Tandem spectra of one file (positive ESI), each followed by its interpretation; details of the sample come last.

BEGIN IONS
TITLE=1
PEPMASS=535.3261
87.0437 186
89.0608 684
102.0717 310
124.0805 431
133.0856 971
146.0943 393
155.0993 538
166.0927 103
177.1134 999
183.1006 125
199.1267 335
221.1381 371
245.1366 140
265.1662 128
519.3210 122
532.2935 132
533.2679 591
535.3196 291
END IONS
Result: Tentative composition C30H47O8+. RT 3.7 min.

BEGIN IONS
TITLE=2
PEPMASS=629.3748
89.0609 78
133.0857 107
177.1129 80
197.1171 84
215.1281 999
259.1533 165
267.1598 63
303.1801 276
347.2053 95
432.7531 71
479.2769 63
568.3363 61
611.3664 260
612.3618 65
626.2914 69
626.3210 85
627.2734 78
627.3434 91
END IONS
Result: Likely formula C29H56O14 ([M+H]+, ion C29H57O14+). A better scan would help confirm this. RT 3.8 min.
Assigned peaks: 133.0857 C6H13O3+; 197.1171 C11H17O3+; 215.1281 C11H19O4+; 259.1533 C13H23O5+; 267.1598 C15H23O4+; 303.1801 C15H27O6+; 347.2053 C17H31O7+
Ranked candidates for C29H56O14 [M+H]+: O=C(O)CCCCCCCC(=O)OCCOCCOCCOCCOCCOCCOCCOCCOCCOCCO (in silico), p=18%; not listed, p=82%

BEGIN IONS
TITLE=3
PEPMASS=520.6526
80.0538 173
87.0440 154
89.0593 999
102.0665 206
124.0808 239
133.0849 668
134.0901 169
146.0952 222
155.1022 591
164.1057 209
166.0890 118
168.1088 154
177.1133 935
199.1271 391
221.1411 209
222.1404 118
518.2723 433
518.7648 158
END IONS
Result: Fragments with one fitting formula: 89.0593 C4H9O2+, 87.0440 C4H7O2+. Often a marker: 89.0593 (polyethylene glycol unit); isomers are possible. RT 3.7 min.

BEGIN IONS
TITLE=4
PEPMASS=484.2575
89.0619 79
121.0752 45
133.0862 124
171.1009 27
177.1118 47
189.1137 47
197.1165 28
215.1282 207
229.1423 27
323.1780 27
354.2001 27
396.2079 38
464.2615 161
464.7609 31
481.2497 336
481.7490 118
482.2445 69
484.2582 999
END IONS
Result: Fragments with one fitting formula: 133.0862 C6H13O3+, 121.0752 C7H9N2+. Often a marker: 133.0862 (polyethylene glycol unit); isomers are possible. RT 3.8 min.

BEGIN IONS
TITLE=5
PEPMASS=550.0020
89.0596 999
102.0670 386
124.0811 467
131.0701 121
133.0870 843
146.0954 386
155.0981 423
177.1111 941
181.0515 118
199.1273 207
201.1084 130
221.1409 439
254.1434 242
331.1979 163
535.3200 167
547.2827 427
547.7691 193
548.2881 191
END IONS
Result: Fragments with one fitting formula: 131.0701 C6H11O3+, 89.0596 C4H9O2+. Often a marker: 89.0596 (polyethylene glycol unit); isomers are possible. RT 3.8 min.

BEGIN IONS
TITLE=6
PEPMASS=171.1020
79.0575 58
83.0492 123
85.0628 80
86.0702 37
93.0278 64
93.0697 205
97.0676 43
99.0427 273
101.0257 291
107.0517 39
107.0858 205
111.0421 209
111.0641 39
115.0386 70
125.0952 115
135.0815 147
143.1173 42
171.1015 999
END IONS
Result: The ion is C9H15O3+. A better scan would help confirm this. RT 3.9 min.

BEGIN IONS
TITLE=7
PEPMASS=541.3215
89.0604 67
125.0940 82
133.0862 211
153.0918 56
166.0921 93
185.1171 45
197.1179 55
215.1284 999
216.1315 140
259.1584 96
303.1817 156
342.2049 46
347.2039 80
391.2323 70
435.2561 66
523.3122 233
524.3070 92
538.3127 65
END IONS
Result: Tentative composition C25H49O12+. A better scan would help confirm this. RT 3.7 min.
Assigned peaks: 89.0604 C4H9O2+; 133.0862 C6H13O3+; 185.1171 C10H17O3+; 215.1284 C11H19O4+; 391.2323 C19H35O8+; 435.2561 C21H39O9+; 523.3122 C25H47O11+ (loss of H2O)
Ranked candidates for C25H48O12 [M+H]+: O=C(O)CCCCCCCC(=O)OCCOCCOCCOCCOCCOCCOCCOCCO (in silico), p=11%; not listed, p=89%

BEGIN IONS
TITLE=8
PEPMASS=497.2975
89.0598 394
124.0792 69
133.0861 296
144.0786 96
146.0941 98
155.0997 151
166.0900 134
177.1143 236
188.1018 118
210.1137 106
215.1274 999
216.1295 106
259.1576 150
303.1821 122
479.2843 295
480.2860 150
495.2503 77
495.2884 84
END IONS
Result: Tentative composition C23H45O11+. A better scan would help confirm this. RT 3.6 min.
Assigned peaks: 89.0598 C4H9O2+; 133.0861 C6H13O3+; 215.1274 C11H19O4+; 479.2843 C23H43O10+ (loss of H2O)
Ranked candidates for C23H44O11 [M+H]+: C#CCOCCOCCOCCOCCOCCOCCOCCOCCOCCOCCO, p=13%; not listed, p=87%

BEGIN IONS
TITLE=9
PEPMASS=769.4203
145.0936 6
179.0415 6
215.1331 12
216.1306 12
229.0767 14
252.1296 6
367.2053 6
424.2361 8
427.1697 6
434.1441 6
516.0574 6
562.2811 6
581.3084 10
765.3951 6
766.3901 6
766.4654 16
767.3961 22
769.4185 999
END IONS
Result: Tentative composition C34H66NaO17+. Another ion of the same compound would help confirm this. RT 3.7 min.

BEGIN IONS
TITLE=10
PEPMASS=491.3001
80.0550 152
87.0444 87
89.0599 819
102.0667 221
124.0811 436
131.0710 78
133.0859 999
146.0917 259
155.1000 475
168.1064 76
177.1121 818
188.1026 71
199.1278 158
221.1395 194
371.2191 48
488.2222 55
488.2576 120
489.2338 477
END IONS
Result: Tentative composition C28H43O7+. A better scan would help confirm this. RT 3.7 min.
Assigned peaks: 87.0444 C4H7O2+

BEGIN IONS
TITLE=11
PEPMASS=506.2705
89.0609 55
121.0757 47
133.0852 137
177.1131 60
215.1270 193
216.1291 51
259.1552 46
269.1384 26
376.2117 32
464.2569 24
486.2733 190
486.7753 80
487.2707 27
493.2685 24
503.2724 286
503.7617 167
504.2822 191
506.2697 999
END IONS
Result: Tentative composition C25H41NNaO8+. Another ion of the same compound would help confirm this. RT 3.9 min.

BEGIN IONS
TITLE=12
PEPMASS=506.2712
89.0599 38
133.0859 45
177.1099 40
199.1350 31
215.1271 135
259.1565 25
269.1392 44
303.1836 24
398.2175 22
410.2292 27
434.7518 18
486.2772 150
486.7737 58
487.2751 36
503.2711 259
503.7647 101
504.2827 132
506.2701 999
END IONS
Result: Tentative composition C25H41NNaO8+. Another ion of the same compound would help confirm this. RT 3.9 min.

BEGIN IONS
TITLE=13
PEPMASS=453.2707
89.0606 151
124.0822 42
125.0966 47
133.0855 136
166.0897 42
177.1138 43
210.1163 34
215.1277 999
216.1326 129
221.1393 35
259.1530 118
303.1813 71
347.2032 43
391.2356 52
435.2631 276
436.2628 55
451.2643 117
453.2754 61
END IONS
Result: Likely formula C21H40O10 ([M+H]+, ion C21H41O10+). A better scan would help confirm this. RT 3.6 min.
Assigned peaks: 125.0966 C8H13O+; 133.0855 C6H13O3+; 215.1277 C11H19O4+; 259.1530 C13H23O5+
Ranked candidates for C21H40O10 [M+H]+: O=C(O)CCCCCCCC(=O)OCCOCCOCCOCCOCCOCCO (in silico), p=15%; not listed, p=85%

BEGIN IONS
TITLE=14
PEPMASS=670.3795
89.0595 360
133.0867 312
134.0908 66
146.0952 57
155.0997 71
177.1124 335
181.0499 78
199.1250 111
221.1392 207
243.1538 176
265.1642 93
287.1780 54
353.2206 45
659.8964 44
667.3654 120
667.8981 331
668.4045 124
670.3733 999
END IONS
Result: Tentative composition C32H57NNaO12+. Another ion of the same compound would help confirm this. RT 3.6 min.
Assigned peaks: 89.0595 C4H9O2+; 146.0952 C10H12N+; 177.1124 C8H17O4+; 181.0499 C9H9O4+; 265.1642 C12H25O6+; 287.1780 C22H23+; 353.2206 C19H31NO5+•; 670.3733 C32H57NNaO12+ (precursor)

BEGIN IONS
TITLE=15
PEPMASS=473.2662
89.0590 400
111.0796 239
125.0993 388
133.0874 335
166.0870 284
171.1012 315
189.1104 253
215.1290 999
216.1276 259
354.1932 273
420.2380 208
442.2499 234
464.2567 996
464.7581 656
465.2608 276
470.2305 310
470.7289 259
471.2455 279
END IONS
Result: Fragments with one fitting formula: 171.1012 C9H15O3+, 89.0590 C4H9O2+. Often a marker: 89.0590 (polyethylene glycol unit); isomers are possible. RT 3.8 min.

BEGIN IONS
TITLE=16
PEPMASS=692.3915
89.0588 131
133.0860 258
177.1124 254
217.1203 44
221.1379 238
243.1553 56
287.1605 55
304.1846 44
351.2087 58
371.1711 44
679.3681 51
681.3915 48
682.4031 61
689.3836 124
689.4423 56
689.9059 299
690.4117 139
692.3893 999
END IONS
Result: Fragments with one fitting formula: 133.0860 C6H13O3+, 89.0588 C4H9O2+. Often a marker: 133.0860 (polyethylene glycol unit), 89.0588 (polyethylene glycol unit); isomers are possible. RT 3.6 min.

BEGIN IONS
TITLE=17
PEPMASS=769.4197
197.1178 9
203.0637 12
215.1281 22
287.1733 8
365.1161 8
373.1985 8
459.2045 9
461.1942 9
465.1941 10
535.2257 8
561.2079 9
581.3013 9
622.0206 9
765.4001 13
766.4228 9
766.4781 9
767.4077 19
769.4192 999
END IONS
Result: Tentative composition C34H66NaO17+. Another ion of the same compound would help confirm this. RT 3.7 min.

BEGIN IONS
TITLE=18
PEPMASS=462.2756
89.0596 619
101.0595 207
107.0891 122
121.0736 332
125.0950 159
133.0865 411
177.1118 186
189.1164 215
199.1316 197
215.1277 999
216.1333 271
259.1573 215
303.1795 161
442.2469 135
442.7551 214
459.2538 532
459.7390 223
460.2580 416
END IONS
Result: Fragments with one fitting formula: 101.0595 C5H9O2+, 89.0596 C4H9O2+. Often a marker: 89.0596 (polyethylene glycol unit); isomers are possible. RT 3.8 min.

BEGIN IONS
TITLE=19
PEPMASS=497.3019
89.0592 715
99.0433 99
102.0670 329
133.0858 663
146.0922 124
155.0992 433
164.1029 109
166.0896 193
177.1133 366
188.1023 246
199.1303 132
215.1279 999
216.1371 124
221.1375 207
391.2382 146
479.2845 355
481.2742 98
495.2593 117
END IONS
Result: Fragments with one fitting formula: 146.0922 C5H12N3O2+, 133.0858 C6H13O3+, 89.0592 C4H9O2+. Often a marker: 133.0858 (polyethylene glycol unit), 89.0592 (polyethylene glycol unit); isomers are possible. RT 3.7 min.

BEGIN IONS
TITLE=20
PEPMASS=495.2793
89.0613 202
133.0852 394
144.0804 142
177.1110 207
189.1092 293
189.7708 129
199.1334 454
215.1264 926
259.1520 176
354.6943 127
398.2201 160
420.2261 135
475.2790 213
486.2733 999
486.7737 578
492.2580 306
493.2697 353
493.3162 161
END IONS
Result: Tentative composition C23H43O11+. A better scan would help confirm this. Much of the strong signal is not assigned to this ion. RT 3.9 min.

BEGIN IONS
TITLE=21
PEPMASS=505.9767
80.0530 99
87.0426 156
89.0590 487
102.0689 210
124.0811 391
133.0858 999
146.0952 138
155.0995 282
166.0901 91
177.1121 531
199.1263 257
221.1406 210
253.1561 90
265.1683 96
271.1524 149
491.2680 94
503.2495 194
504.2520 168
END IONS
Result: Fragments with one fitting formula: 133.0858 C6H13O3+, 89.0590 C4H9O2+. Often a marker: 133.0858 (polyethylene glycol unit), 89.0590 (polyethylene glycol unit); isomers are possible. RT 3.7 min.

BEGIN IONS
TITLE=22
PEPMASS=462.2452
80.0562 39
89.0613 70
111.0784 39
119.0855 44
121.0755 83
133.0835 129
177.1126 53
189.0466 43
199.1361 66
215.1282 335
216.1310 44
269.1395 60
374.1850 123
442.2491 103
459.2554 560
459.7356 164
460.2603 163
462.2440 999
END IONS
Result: Fragments with one fitting formula: 121.0755 C7H9N2+, 119.0855 C9H11+. RT 3.8 min.

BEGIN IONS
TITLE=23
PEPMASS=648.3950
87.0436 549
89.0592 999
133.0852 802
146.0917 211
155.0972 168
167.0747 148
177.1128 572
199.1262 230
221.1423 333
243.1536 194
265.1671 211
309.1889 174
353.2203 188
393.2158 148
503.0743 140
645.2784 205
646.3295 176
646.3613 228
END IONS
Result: Tentative composition C32H58NO12+. RT 3.6 min.
Assigned peaks: 87.0436 C4H7O2+; 89.0592 C4H9O2+; 133.0852 C6H13O3+; 177.1128 C8H17O4+; 265.1671 C15H23NO3+•; 309.1889 C14H29O7+; 353.2203 C19H31NO5+•

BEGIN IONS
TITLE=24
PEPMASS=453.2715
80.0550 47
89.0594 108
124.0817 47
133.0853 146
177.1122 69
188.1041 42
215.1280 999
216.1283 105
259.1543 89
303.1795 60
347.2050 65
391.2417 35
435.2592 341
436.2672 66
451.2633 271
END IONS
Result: Likely formula C21H40O10 ([M+H]+, ion C21H41O10+). RT 3.6 min.
Assigned peaks: 89.0594 C4H9O2+; 133.0853 C6H13O3+; 177.1122 C8H17O4+; 215.1280 C11H19O4+; 259.1543 C13H23O5+; 303.1795 C15H27O6+; 347.2050 C17H31O7+; 435.2592 C21H39O9+ (loss of H2O)
Ranked candidates for C21H40O10 [M+H]+: O=C(O)CCCCCCCC(=O)OCCOCCOCCOCCOCCOCCO (in silico), p=20%; not listed, p=80%

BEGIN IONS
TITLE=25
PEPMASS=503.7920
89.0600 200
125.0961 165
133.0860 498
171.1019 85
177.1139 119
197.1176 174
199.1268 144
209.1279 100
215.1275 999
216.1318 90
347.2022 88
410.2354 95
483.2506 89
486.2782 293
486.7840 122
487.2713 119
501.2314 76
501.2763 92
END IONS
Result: Fragments with one fitting formula: 171.1019 C9H15O3+, 133.0860 C6H13O3+, 125.0961 C8H13O+, 89.0600 C4H9O2+. Often a marker: 133.0860 (polyethylene glycol unit), 89.0600 (polyethylene glycol unit); isomers are possible. RT 3.9 min.
